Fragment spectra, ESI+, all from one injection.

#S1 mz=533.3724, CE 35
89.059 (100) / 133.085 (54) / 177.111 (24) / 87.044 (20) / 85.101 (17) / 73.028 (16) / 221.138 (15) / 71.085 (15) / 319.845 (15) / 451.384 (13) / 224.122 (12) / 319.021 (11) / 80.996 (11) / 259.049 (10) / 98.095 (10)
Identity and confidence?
Not annotated. The spectrum may be mixed. RT 2.1 min.

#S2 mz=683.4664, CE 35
353.229 (100) C18H34NaO5+
What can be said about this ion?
Tentative composition C36H68NaO10+. RT 2.2 min.

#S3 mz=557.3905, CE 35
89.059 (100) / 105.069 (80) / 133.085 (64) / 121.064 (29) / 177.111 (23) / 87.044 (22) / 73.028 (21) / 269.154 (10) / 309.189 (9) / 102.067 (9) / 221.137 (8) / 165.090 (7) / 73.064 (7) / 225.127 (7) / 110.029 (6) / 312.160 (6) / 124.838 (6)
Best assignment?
Reads as multiply charged ion. This ion alone may not settle the call. The spectrum may be mixed. RT 2.1 min.

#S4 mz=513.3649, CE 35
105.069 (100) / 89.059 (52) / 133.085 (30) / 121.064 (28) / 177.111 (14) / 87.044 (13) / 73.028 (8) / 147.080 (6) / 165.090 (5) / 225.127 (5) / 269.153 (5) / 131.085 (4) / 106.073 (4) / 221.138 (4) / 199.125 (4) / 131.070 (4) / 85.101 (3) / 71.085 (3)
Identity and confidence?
Tentative formulas, best first: C24H54N2O7P+ (score 0.13, explains 91%). The spectrum may be mixed. RT 2.1 min.

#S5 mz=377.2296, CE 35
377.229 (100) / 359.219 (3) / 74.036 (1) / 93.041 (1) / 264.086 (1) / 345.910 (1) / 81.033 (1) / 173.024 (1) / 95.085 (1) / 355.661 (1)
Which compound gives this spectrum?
The ion is C20H34NaO5+. This ion alone may not settle the call. RT 2.1 min.

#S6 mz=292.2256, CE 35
292.226 (100) C18H30NO2+ precursor / 274.215 (48) C18H28NO+ / 140.070 (31) C7H10NO2+ / 81.033 (28) C5H5O+ / 168.064 (24) / 67.054 (16) C5H7+ / 246.184 (14) C16H24NO+ / 63.974 (13) / 70.065 (12) C4H8N+
Which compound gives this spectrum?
Tentative composition C18H30NO2+. RT 2.2 min.

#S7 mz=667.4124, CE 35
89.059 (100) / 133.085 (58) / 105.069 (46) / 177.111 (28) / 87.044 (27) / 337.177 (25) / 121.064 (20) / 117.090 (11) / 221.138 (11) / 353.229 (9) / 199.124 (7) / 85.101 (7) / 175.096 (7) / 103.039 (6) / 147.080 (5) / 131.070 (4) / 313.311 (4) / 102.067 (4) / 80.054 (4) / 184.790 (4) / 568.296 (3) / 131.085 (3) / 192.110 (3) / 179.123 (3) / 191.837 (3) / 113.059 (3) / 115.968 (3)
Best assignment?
No annotation. The spectrum may be mixed. RT 2.2 min.

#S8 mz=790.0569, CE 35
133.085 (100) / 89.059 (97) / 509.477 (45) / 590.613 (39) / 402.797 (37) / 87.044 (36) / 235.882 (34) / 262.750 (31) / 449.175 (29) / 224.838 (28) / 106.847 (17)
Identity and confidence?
Unassigned. RT 2.1 min.

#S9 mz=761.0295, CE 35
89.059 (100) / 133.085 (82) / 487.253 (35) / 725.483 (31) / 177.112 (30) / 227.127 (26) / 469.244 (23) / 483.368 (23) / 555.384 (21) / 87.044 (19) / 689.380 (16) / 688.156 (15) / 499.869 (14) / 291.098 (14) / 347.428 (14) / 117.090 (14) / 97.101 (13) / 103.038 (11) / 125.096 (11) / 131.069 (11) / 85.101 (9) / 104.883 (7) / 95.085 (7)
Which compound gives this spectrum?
No annotation. RT 2.1 min.

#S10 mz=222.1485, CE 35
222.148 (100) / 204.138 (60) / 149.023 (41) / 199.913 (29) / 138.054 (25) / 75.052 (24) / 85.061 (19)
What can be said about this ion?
Tentative composition C13H20NO2+. RT 2.2 min.

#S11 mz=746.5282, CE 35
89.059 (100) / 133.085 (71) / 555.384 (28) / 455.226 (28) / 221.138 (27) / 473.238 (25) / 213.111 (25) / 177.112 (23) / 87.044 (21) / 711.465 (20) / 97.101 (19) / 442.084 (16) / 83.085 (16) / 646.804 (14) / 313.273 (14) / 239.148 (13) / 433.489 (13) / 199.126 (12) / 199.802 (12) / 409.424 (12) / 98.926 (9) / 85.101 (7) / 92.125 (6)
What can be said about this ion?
Not annotated. The spectrum may be mixed. RT 2.1 min.

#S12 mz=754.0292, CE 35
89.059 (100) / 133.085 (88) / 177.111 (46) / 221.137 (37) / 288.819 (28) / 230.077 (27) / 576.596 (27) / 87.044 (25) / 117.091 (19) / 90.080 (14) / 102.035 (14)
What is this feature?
Unknown. RT 2.1 min.

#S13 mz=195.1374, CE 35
136.086 (100) / 81.069 (73) C6H9+ / 67.054 (53) C5H7+ / 54.034 (52) / 79.054 (38) C6H7+ / 93.069 (37) C7H9+ / 91.054 (32) C7H7+ / 89.059 (31) / 154.097 (24) / 107.085 (23) C8H11+ / 55.054 (23) C4H7+ / 72.044 (19) / 69.069 (16) C5H9+ / 131.085 (15) C10H11+ / 95.085 (15) C7H11+ / 105.069 (14) C8H9+ / 135.116 (14) C10H15+ / 81.033 (11) C5H5O+ / 117.069 (11) C9H9+ / 95.049 (10) C6H7O+ / 85.065 (9) C5H9O+ / 57.033 (9) C3H5O+ / 55.018 (8) C3H3O+ / 97.064 (8) C6H9O+ / 149.132 (8) C11H17+ / 159.116 (8) C12H15+ / 151.111 (8) C10H15O+ / 83.060 (8) / 133.101 (7) C10H13+ / 111.080 (7) C7H11O+ / 59.049 (7) C3H7O+ / 195.137 (6) C12H19O2+ precursor / 121.101 (6) C9H13+ / 69.033 (6) C4H5O+ / 109.064 (6) C7H9O+ / 118.889 (5)
Best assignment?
Ion C12H19O2+, likely [M+H]+ of C12H18O2; structure open. RT 2.2 min.

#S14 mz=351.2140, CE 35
351.213 (100) C18H32NaO5+ precursor / 333.204 (7) / 315.194 (3) / 121.064 (3) C8H9O+ / 79.054 (3) C6H7+ / 107.049 (2) C7H7O+ / 95.049 (2) C6H7O+ / 67.054 (2) C5H7+ / 151.111 (2) C10H15O+ / 105.069 (2) C8H9+ / 95.085 (2) C7H11+ / 203.142 (2) / 119.085 (2) C9H11+ / 133.064 (1) C9H9O+ / 117.069 (1) C9H9+ / 107.032 (1) / 71.049 (1) C4H7O+ / 185.982 (1) / 181.085 (1) C10H13O3+ / 107.085 (1) C8H11+ / 98.905 (1) / 81.069 (1) C6H9+ / 93.069 (1) C7H9+ / 77.058 (1) / 125.096 (1) C8H13O+ / 131.085 (1) C10H11+ / 91.054 (1) C7H7+ / 167.082 (1) / 159.882 (1) / 163.074 (1) C10H11O2+ / 178.121 (1) / 122.926 (1)
Best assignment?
Tentative composition C18H32NaO5+. This ion alone may not settle the call. RT 2.1 min.

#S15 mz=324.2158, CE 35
306.206 (100) C18H28NO3+ / 324.216 (75) C18H30NO4+ precursor / 288.195 (29) C18H26NO2+ / 152.107 (28) C9H14NO+ / 273.906 (26) / 79.054 (25) C6H7+ / 306.724 (23) / 94.065 (22) C6H8N+ / 100.089 (21) / 256.177 (20) / 62.990 (20)
Identity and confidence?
Tentative composition C18H30NO4+. RT 2.2 min.
Candidates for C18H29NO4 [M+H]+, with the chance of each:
- CC1(O)C(O)C(O)C(CO)N1CCCCCCc1ccccc1: 0.14
- CCCC1(CO)CCN(CCOc2ccccc2OC)CC1O: 0.05
- something else: 0.81

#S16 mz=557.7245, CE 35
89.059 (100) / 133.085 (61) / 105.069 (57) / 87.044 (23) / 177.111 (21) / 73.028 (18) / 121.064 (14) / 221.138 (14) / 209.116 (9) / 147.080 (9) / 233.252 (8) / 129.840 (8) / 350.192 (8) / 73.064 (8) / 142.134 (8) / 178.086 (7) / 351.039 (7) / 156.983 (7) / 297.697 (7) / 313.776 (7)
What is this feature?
Unassigned. The spectrum may be mixed. RT 2.1 min.

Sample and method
Sample origin: Homo sapiens
MS platform: Obitrap ID-X Tribrid
Study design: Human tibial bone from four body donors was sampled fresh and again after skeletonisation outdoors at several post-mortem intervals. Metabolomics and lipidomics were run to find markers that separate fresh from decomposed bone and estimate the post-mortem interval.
Sample metadata: clinical group: deceased body donor; time: 2-10 days (fresh, pre-placement); method: HILIC, positive ESI, metabolomics; material: tibial bone; decomposition stage: Fresh
Project: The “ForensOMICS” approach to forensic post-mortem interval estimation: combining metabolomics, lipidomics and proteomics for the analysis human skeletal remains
